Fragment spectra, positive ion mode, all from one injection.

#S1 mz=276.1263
strong (>30%): 135.081 [C9H11O+] 259.099 [C12H19O4S+] 163.075 [C10H11O2+] 181.086 [C10H13O3+] 93.070 [C7H9+] 208.883 252.872 226.893 199.097 [C10H15O4+] 121.065 [C8H9O+] 234.952
medium (5-30%): 180.888 117.070 [C9H9+] 107.049 [C7H7O+]
Ion C12H22NO4S+, likely [M+NH4]+ of C12H18O4S; structure open. Eluted at 177 s.

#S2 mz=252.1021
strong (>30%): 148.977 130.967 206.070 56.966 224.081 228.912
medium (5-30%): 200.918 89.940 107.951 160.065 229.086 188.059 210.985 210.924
Tentative composition C16H14NO2+. This spectrum alone may not be enough to confirm it. Much of the strong signal is not assigned to this ion. Eluted at 177 s.

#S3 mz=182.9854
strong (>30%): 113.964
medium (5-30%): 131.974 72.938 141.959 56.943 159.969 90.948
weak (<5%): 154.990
Likely inorganic or metal-containing ion. Eluted at 178 s.

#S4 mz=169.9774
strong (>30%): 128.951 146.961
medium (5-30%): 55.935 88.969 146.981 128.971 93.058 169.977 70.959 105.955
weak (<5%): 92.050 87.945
Likely inorganic or metal-containing ion. Eluted at 179 s.

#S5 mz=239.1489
strong (>30%): 89.060 [C4H9O2+ from *CCOCCO] 133.086 [C6H13O3+ from *CCOCCOCCO]
medium (5-30%): 55.935 239.149 [C10H23O6+ (precursor)] 180.021 117.960 198.001 222.032 134.097
weak (<5%): 215.913
Likely pentaethylene glycol, OCCOCCOCCOCCOCCO (C10H22O6, [M+H]+). Class: Organooxygen compounds. Eluted at 179 s.
Structure candidates for C10H22O6 [M+H]+, most likely first: pentaethylene glycol, OCCOCCOCCOCCOCCO: 0.81 | other: 0.19

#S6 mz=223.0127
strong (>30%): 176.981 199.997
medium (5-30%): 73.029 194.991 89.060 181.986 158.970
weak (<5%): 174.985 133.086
Small ions: 73.029 C3H5O2+. Eluted at 181 s.

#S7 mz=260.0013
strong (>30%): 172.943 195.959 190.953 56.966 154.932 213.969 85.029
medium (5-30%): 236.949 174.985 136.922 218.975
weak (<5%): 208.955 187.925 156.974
Likely inorganic or metal-containing ion. Eluted at 182 s.

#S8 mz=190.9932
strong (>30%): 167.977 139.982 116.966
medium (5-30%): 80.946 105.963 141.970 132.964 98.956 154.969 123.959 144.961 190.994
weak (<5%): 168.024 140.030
Likely inorganic or metal-containing ion. Eluted at 183 s.

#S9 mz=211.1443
strong (>30%): 211.145 [C11H19N2O2+ (precursor)] 187.917 86.097 [C5H12N+] 70.066 [C4H8N+] 205.927
medium (5-30%): 141.970 148.977 81.070 [C6H9+] 130.966 132.965 95.086 [C7H11+] 183.149 [C10H19N2O+] 71.050 [C4H7O+] 98.060 [C5H8NO+]
Tentative composition C11H19N2O2+. Eluted at 184 s.

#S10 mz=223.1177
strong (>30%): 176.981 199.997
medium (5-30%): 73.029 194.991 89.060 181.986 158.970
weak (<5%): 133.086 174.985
The ion is C9H19O6+. Much of the strong signal is not assigned to this ion. Eluted at 184 s.

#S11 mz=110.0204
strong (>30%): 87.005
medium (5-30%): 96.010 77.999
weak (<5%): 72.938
Reads as magnesium adduct ion (MgC2H4N3O+). This scan alone may not settle the call. Eluted at 185 s.

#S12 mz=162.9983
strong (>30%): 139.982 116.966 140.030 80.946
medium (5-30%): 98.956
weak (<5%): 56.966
Likely inorganic or metal-containing ion. Eluted at 185 s.

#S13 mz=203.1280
strong (>30%): 107.086 [C8H11+] 149.096 [C10H13O+] 148.977 121.101 [C9H13+] 79.055 [C6H7+] 93.070 [C7H9+] 167.106 [C10H15O2+] 130.967
medium (5-30%): 71.050 [C4H7O+] 128.951 55.935 97.065 [C6H9O+] 81.071 [C6H9+] 131.086 [C10H11+]
Ion C10H19O4+, likely [M+H]+ of C10H18O4; structure open. Eluted at 186 s.

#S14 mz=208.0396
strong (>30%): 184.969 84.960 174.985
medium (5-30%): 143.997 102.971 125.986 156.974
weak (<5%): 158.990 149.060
Likely inorganic or metal-containing ion. Eluted at 186 s.

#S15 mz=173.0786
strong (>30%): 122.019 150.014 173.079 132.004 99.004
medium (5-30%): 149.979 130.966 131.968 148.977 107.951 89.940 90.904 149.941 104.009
The ion is C6H14NaO4+. This ion alone may not settle the call. Much of the strong signal is not assigned to this ion. Eluted at 187 s.

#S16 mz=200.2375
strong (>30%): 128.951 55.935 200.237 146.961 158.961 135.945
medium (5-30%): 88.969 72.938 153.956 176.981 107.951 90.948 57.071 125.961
Tentative composition C13H30N+. This spectrum alone may not be enough to confirm it. Much of the strong signal is not assigned to this ion. Eluted at 187 s.

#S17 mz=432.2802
strong (>30%): 89.060 [C4H9O2+ from *CCOCCO] 133.086 [C6H13O3+ from *CCOCCOCCO] 415.253 [C18H39O10+]
medium (5-30%): 177.112 [C8H17O4+ from *CCOCCOCCOCCO] 87.045 [C4H7O2+] 221.139 [C10H21O5+ from *CCOCCOCCOCCOCCO]
weak (<5%): 327.201
Likely Nonaethylene glycol, OCCOCCOCCOCCOCCOCCOCCOCCOCCO (C18H38O10, [M+NH4]+). Class: Organooxygen compounds. Eluted at 188 s.
Structure candidates for C18H38O10 [M+NH4]+, most likely first: Nonaethylene glycol, OCCOCCOCCOCCOCCOCCOCCOCCOCCO: 0.88 | other: 0.12

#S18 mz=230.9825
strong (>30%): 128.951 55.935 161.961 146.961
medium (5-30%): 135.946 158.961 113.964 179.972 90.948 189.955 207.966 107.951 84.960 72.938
Likely inorganic or metal-containing ion. Eluted at 188 s.

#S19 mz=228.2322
strong (>30%): 228.232 [C14H30NO+ (precursor)]
medium (5-30%): 60.045 [C2H6NO+] 57.071 [C4H9+] 163.940 71.086 [C5H11+]
weak (<5%): 55.935 186.956 128.951 181.951 85.102 [C6H13+] 90.948 146.961 105.935 123.946
Ion C14H30NO+, likely [M+H]+ of C14H29NO; structure open. This scan alone may not settle the call. Eluted at 188 s.
Structure candidates for C14H29NO [M+H]+, most likely first: N-dodecylacetamide, CCCCCCCCCCCCNC(C)=O: 0.43 | other: 0.57

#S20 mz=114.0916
strong (>30%): 114.092 [C6H12NO+ (precursor)]
medium (5-30%): 72.938 79.055 [C6H7+] 90.948 69.070 [C5H9+] 96.081 [C6H10N+] 68.050 [C4H6N+]
weak (<5%): 97.065 [C6H9O+] 91.001 86.061 [C4H8NO+] 72.081 [C4H10N+] 108.959 91.058 55.019 [C3H3O+]
Ion C6H12NO+, likely [M+H]+ of C6H11NO; structure open. Eluted at 189 s.
Structure candidates for C6H11NO [M+H]+, most likely first: Caprolactam, OC1=NCCCCC1: 0.42 | cyclopentanecarboxamide, NC(=O)C1CCCC1: 0.03 | 2-hydroxyhexanenitrile, CCCCC(O)C#N: 0.03 | other: 0.52

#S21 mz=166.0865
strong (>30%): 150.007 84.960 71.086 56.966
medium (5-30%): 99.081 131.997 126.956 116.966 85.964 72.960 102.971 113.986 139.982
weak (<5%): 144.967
Tentative composition C9H12NO2+. This scan alone may not settle the call. Much of the strong signal is not assigned to this ion. Eluted at 190 s.

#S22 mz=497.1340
strong (>30%): 130.050 [C5H8NO3+] 275.070 [C10H15N2O5S+] 76.022 [C2H6NS+] 148.039 [C8H6NO2+]
medium (5-30%): 84.045 [C4H6NO+] 172.061 [C7H10NO4+] 189.033 [C6H9N2O3S+] 179.049 247.074 350.102 [C12H20N3O7S+] 142.032 [C6H8NOS+] 58.996 [C2H3S+] 120.045 [C7H6NO+] 170.027 [C7H8NO2S+]
Ion C20H25N4O9S+, likely [M+H]+ of C20H24N4O9S; structure open. Class: Carboxylic acids and derivatives. Eluted at 190 s.

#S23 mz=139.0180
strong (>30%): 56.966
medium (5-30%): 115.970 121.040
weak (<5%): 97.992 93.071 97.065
Reads as calcium adduct ion (CaC4H7N2O+). This scan alone may not settle the call. Eluted at 193 s.

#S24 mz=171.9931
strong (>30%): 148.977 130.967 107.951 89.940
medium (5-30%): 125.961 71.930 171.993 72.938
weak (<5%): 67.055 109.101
Likely inorganic or metal-containing ion. Eluted at 194 s.

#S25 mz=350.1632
strong (>30%): 350.163 [C15H28NO6S+ (precursor)] 132.012 [C4H6NO2S+]
medium (5-30%): 86.006 [C3H4NS+] 212.110 [C11H18NOS+] 97.011 [C5H5S+] 258.115 151.096 [C6H15O4+] 67.055 [C5H7+] 332.154 [C15H26NO5S+] 89.060 [C4H9O2+] 56.050 [C3H6N+]
weak (<5%): 72.920 64.081 216.880
Ion C15H28NO6S+, likely [M+H]+ of C15H27NO6S; structure open. Eluted at 196 s.
Structure candidates for C15H27NO6S [M+H]+, most likely first: O=C(CCCCCCCC1NC(C(=O)O)CS1)OCC(O)CO (in silico): 0.22 | other: 0.78

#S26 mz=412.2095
strong (>30%): 104.107 [C5H14NO+] 184.073 [C5H15NO4P+] 412.209 [C17H35NO8P+ (precursor)] 86.097 [C5H12N+]
medium (5-30%): 125.000 [C2H6O4P+] 60.081 [C3H10N+] 67.055 [C5H7+] 394.198 [C17H33NO7P+] 109.101 [C8H13+]
weak (<5%): 71.074
Tentatively the lipid LPC 9:1;O (C17H34NO8P, [M+H]+). Eluted at 197 s.

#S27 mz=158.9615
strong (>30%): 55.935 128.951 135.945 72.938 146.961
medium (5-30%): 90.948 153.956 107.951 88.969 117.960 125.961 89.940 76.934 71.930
Likely inorganic or metal-containing ion. Eluted at 199 s.

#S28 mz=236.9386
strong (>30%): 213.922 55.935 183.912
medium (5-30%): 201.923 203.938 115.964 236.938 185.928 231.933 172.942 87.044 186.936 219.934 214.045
Likely inorganic or metal-containing ion. Eluted at 199 s.

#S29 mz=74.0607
strong (>30%): 74.061 [C3H8NO+ (precursor)] 56.050 [C3H6N+]
medium (5-30%): 57.034 [C3H5O+]
weak (<5%): 57.071 70.316
Tentative composition C3H8NO+. Eluted at 199 s.
Structure candidates for C3H7NO [M+H]+, most likely first: 2-aminoprop-2-en-1-ol, C=C(N)CO: 0.15 | N-Methylacetamide, CNC(C)=O: 0.11 | Propanamide, CCC(N)=O: 0.09 | 3-aminoprop-2-en-1-ol, NC=CCO: 0.08 | Aminoacetone, CC(=O)CN: 0.07 | other: 0.50

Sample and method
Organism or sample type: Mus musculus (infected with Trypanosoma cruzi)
MS platform: Q Exactive
Sample metadata: extract: methanol (100%); latitude and longitude as deposited: 35.19 N, 97.44 W; treatment: benznidazole; health: acute Chagas disease; method: polar C18, positive mode, Q Exactive; material: blood plasma
Data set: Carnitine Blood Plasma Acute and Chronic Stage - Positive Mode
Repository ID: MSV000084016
